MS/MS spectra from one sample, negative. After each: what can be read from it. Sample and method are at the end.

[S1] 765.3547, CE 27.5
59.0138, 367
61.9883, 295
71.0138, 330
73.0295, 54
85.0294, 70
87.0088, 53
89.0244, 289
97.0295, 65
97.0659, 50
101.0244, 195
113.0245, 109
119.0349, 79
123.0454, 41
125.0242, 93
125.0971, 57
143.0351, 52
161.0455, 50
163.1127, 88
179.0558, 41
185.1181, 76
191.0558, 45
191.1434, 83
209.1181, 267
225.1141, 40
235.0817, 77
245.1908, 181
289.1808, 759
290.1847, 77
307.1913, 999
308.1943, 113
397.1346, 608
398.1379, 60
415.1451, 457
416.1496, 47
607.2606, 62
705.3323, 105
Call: Tentative composition C35H57O18-. Estimated probability 0.63.
Fragment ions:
  59.0138: C2H3O2-
  71.0138: C3H3O2-
  73.0295: C3H5O2-
  85.0294: C4H5O2-
  87.0088: C3H3O3-
  89.0244: C3H5O3-
  97.0295: C5H5O2-
  97.0659: C6H9O-
  101.0244: C4H5O3-
  113.0245: C5H5O3-
  119.0349: C4H7O4-
  123.0454: C7H7O2-
  125.0242: C6H5O3-
  125.0971: C8H13O-
  143.0351: C6H7O4-
  161.0455: C6H9O5-
  163.1127: C11H15O-
  179.0558: C6H11O6-
  185.1181: C10H17O3-
  191.0558: C7H11O6-
  209.1181: C12H17O3-
  225.1141: C12H17O4-
  245.1908: C17H25O-
  289.1808: C18H25O3-
  307.1913: C18H27O4-
  607.2606: C27H43O15-

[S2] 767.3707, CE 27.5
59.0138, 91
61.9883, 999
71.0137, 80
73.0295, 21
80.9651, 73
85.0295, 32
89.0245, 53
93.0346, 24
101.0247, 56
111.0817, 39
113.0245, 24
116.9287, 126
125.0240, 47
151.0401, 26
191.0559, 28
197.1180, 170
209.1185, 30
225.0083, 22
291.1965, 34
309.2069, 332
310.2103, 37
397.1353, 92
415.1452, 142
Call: By mass alone: 101.0247 C4H5O3-, 89.0245 C3H5O3-, 71.0137 C3H3O2-, 59.0138 C2H3O2-.

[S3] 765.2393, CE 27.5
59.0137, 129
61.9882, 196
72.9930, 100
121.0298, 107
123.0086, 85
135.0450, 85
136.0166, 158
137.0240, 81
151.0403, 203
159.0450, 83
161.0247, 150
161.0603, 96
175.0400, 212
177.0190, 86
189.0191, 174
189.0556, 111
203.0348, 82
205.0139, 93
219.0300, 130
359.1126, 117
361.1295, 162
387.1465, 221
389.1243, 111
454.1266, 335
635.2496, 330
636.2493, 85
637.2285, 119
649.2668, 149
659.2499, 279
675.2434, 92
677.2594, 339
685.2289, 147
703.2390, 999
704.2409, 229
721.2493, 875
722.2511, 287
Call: Neutral losses: CO2 to 721.2493. By mass alone: 72.9930 C2HO3-, 59.0137 C2H3O2-.

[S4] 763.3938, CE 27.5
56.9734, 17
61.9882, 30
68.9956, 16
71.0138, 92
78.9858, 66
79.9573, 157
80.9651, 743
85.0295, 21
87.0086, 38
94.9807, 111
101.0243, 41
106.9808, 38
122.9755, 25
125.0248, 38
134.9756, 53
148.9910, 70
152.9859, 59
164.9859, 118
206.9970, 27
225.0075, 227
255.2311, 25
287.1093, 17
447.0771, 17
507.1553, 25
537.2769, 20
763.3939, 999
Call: Tentatively the lipid SQDG 28:3;O2 (C37H64O14S, [M-H]-). Estimated probability 0.66.
Fragment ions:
  71.0138: C3H3O2-
  78.9858: CH3O2S-
  80.9651: HO3S-
  87.0086: C3H3O3-
  94.9807: CH3O3S-
  101.0243: C4H5O3-
  106.9808: C2H3O3S-
  125.0248: C6H5O3-
  134.9756: C3H3O4S-
  148.9910: C4H5O4S-
  152.9859: C3H5O5S-
  164.9859: C4H5O5S-
  225.0075: C6H9O7S-
  763.3939: C37H63O14S- precursor

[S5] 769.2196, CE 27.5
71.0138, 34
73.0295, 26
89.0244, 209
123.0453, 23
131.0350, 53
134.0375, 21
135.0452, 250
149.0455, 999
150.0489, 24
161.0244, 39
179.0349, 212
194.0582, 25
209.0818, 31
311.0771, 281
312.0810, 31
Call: Tentative composition C34H41O20-. Estimated probability 0.89.
Fragment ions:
  89.0244: C3H5O3-
  131.0350: C5H7O4-
  135.0452: C8H7O2-
  149.0455: C5H9O5-
  179.0349: C9H7O4-
  311.0771: C14H15O8-

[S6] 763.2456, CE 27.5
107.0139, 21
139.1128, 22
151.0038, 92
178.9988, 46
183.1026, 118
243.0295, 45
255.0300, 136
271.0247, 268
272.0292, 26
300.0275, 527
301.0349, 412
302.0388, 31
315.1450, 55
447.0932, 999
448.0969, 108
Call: Tentative composition C36H43O18-. Estimated probability 0.87.
Fragment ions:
  183.1026: C10H15O3-
  300.0275: C15H8O7-•
  315.1450: C15H23O7-
  447.0932: C21H19O11-

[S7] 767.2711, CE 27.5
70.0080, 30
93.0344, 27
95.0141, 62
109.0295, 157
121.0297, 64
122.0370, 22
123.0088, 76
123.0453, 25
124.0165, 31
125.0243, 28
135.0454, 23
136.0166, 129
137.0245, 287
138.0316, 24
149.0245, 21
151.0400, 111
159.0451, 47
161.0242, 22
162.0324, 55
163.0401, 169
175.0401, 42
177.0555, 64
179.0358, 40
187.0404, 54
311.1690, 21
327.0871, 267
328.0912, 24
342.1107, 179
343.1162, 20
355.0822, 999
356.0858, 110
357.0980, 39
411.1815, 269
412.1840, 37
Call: By mass alone: 151.0400 C8H7O3-, 109.0295 C6H5O2-, 95.0141 C5H3O2-.

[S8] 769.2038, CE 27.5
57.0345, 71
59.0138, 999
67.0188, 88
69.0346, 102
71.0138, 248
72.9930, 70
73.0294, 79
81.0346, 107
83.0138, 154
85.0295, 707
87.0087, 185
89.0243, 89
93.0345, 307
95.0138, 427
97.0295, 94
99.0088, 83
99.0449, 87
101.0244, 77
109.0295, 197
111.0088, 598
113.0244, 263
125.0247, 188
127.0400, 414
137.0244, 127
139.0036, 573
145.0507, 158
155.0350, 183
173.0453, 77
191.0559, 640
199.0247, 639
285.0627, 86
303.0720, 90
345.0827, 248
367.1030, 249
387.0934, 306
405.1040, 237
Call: By mass alone: 137.0244 C7H5O3-, 127.0400 C6H7O3-, 125.0247 C6H5O3-, 113.0244 C5H5O3-, 111.0088 C5H3O3-, 109.0295 C6H5O2-, 101.0244 C4H5O3-, 99.0088 C4H3O3-, 97.0295 C5H5O2-, 95.0138 C5H3O2-, 93.0345 C6H5O-, 89.0243 C3H5O3-, 87.0087 C3H3O3-, 85.0295 C4H5O2-, 83.0138 C4H3O2-, 81.0346 C5H5O-, 73.0294 C3H5O2-, 72.9930 C2HO3-, 71.0138 C3H3O2-, 69.0346 C4H5O-, 67.0188 C4H3O-, 59.0138 C2H3O2-, 57.0345 C3H5O-. Commonly read as 113.0244 (hexuronic acid or hexose fragment), 93.0345 (phenolate), though other structures fit.

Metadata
Species named by the depositors: Zanthoxylum armatum
MS platform: Q Exactive
Title: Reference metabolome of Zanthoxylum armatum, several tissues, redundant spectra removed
